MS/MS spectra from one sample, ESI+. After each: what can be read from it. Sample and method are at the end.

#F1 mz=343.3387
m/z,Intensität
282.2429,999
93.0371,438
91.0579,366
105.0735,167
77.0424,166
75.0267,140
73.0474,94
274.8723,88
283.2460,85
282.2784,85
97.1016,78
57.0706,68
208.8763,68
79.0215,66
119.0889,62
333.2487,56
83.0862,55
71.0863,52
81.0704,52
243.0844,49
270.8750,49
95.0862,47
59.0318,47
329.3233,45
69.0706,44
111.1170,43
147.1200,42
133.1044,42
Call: Low-mass fragments fit 97.1016 C7H13+, 83.0862 C6H11+, 81.0704 C6H9+, 71.0863 C5H11+, 57.0706 C4H9+. RT = 2941 s

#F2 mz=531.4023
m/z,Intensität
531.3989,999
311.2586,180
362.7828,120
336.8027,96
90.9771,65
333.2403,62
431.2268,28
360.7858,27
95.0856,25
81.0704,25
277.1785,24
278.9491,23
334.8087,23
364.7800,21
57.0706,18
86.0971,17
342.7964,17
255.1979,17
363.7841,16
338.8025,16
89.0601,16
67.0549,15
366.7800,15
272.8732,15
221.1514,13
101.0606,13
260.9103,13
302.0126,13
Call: Low-mass fragments fit 101.0606 C5H9O2+, 95.0856 C7H11+, 89.0601 C4H9O2+, 86.0971 C5H12N+, 81.0704 C6H9+, 67.0549 C5H7+, 57.0706 C4H9+. RT = 2942 s

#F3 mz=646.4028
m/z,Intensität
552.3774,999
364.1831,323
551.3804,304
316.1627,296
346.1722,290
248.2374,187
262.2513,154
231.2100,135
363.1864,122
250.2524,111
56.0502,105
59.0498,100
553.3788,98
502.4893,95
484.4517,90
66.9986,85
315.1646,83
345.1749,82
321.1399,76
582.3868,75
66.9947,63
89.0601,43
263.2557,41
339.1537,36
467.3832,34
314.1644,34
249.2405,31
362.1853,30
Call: Low-mass fragments fit 59.0498 C3H7O+, 56.0502 C3H6N+. RT = 2944 s

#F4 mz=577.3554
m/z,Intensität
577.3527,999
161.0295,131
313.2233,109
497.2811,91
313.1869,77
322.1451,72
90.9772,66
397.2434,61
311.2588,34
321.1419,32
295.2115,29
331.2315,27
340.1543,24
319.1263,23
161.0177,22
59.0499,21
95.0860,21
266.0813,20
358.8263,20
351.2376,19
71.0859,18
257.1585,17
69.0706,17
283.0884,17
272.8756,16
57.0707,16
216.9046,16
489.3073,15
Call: Low-mass fragments fit 95.0860 C7H11+, 71.0859 C5H11+, 69.0706 C5H9+, 59.0499 C3H7O+. RT = 2951 s

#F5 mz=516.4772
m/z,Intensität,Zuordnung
262.2527,999,C18H32N+
280.2632,146,C18H34NO+
250.2529,105,C17H32N+
263.2561,86,
Call: Tentatively the lipid Cer 34:3;O2 (C34H63NO3, [M+H-H2O]+). Estimated probability 0.58. RT = 2952 s

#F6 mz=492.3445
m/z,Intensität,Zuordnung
320.3308,999,C22H42N+
338.3410,438,
95.0859,189,C7H11+
413.3225,154,
81.0704,152,C6H9+
321.3340,149,
121.1014,147,C9H13+
418.3089,135,C22H45NO4P+ (loss of C3H6O2)
340.7969,126,
338.8016,116,
69.0704,116,C5H9+
366.7770,113,
474.3331,113,
83.0860,112,C6H11+
67.0548,98,C5H7+
93.0703,86,C7H9+
97.1014,85,C7H13+
109.1013,85,C8H13+
364.7804,81,
55.0549,75,C4H7+
163.1479,74,C12H19+
57.0705,71,C4H9+
89.0600,65,
274.8729,42,
135.1166,40,C10H15+
90.9772,39,
362.7802,38,
59.0499,38,
Call: Likely the lipid LPE O-20:2 (C25H50NO6P, [M+H]+). Estimated probability 0.83. RT = 2953 s

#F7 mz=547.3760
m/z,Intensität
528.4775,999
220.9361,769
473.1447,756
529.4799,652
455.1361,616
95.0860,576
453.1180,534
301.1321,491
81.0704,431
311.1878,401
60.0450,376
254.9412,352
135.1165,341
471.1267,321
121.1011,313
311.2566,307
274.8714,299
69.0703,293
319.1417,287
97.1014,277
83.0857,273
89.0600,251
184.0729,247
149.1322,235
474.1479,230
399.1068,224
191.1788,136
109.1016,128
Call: Tentative composition C31H56KO5+. Another ion of the same compound would help confirm this. RT = 2953 s

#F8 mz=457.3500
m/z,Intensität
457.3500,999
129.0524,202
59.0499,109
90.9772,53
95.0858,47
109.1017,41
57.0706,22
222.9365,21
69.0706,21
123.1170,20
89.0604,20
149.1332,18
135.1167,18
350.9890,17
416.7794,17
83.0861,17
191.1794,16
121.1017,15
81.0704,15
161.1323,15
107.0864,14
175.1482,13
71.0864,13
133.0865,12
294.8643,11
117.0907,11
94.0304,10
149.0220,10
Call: Low-mass fragments fit 161.1323 C12H17+, 149.1332 C11H17+, 135.1167 C10H15+, 133.0865 C6H13O3+, 123.1170 C9H15+, 121.1017 C9H13+, 109.1017 C8H13+, 107.0864 C8H11+, 95.0858 C7H11+, 89.0604 C4H9O2+, 83.0861 C6H11+, 81.0704 C6H9+, 71.0864 C5H11+, 69.0706 C5H9+, 59.0499 C3H7O+, 57.0706 C4H9+. Formula candidates: C24H50NaO6+ (score 0.09, explains 81%). RT = 2961 s

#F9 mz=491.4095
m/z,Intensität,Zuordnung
320.3312,999,
121.1014,924,C9H13+
81.0705,881,C6H9+
95.0860,752,C7H11+
163.1481,636,C12H19+
97.1016,601,C7H13+
69.0706,586,C5H9+
83.0861,573,C6H11+
107.0858,508,C8H11+
67.0549,507,C5H7+
311.2580,480,C19H35O3+
338.3410,444,
93.0704,442,C7H9+
135.1166,389,C10H15+
97.0653,366,C6H9O+
109.1015,345,C8H13+
338.8004,337,
55.0551,326,C4H7+
364.7801,221,
66.8873,220,
123.1171,202,C9H15+
411.2256,202,
336.8029,195,
79.0549,194,C6H7+
57.0706,190,C4H9+
111.1172,179,C8H15+
149.1325,137,C11H17+
71.0861,126,C5H11+
Call: The ion is C31H55O4+. Estimated probability 0.93. RT = 2963 s

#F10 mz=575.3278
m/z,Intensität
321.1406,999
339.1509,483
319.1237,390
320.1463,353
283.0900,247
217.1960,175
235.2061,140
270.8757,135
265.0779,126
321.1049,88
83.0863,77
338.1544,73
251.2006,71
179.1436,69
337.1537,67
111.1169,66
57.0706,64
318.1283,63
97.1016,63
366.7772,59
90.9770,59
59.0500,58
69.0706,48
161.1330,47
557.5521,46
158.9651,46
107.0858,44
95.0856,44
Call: Low-mass fragments fit 111.1169 C8H15+, 97.1016 C7H13+, 83.0863 C6H11+, 59.0500 C3H7O+, 57.0706 C4H9+. RT = 2963 s

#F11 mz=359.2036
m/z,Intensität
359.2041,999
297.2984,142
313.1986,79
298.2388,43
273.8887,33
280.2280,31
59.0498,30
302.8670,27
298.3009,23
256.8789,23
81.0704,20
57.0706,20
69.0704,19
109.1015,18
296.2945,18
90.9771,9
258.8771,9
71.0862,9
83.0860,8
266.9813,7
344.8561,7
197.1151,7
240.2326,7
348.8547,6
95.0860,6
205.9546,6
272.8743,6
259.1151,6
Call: Tentative composition C16H32NaO7+. This spectrum alone may not be enough to confirm it. RT = 2965 s

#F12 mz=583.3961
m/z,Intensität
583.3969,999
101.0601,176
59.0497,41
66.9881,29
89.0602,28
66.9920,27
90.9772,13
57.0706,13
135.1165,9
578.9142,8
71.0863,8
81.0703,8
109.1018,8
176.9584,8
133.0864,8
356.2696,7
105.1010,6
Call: Low-mass fragments fit 101.0601 C5H9O2+, 89.0602 C4H9O2+, 59.0497 C3H7O+, 57.0706 C4H9+. Possible markers: 89.0602 (polyethylene glycol unit). Formula candidates: C34H56NaO6+ (score 0.10, explains 63%). RT = 2966 s

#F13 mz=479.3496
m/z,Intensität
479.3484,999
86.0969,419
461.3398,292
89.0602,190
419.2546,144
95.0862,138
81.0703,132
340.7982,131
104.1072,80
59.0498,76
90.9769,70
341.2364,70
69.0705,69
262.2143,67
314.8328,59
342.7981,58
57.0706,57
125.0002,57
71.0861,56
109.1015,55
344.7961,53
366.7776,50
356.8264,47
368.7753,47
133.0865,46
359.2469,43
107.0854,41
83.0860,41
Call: Neutral losses: H2O to 461.3398. Low-mass fragments fit 133.0865 C6H13O3+, 109.1015 C8H13+, 107.0854 C8H11+, 104.1072 C5H14NO+, 95.0862 C7H11+, 89.0602 C4H9O2+, 86.0969 C5H12N+, 83.0860 C6H11+, 81.0703 C6H9+, 71.0861 C5H11+, 69.0705 C5H9+, 59.0498 C3H7O+, 57.0706 C4H9+. Possible markers: 104.1072 (choline), 89.0602 (polyethylene glycol unit), 86.0969 (leucine or isoleucine immonium). RT = 2966 s

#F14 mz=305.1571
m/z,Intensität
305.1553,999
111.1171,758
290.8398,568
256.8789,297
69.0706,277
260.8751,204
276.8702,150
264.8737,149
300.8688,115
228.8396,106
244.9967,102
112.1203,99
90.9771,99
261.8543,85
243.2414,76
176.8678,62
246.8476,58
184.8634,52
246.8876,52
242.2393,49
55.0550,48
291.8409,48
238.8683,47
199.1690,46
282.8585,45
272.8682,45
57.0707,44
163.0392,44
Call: Low-mass fragments fit 111.1171 C8H15+, 69.0706 C5H9+, 57.0707 C4H9+, 55.0550 C4H7+. RT = 2970 s

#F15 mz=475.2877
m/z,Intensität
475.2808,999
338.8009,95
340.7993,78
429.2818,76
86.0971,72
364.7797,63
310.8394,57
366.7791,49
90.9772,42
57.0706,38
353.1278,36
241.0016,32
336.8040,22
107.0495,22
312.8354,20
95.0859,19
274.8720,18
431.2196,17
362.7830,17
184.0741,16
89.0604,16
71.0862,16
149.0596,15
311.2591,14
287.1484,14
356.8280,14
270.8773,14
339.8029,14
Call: Low-mass fragments fit 107.0495 C7H7O+, 95.0859 C7H11+, 89.0604 C4H9O2+, 86.0971 C5H12N+, 71.0862 C5H11+, 57.0706 C4H9+. Possible markers: 89.0604 (polyethylene glycol unit). RT = 2972 s

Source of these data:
Species: Bathymodiolus azoricus
MS platform: Q Exactive
Preparation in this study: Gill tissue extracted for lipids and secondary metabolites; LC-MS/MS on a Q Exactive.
Material: gill tissue
Dataset: Bathymodiolus comp
Tags: metabolomics
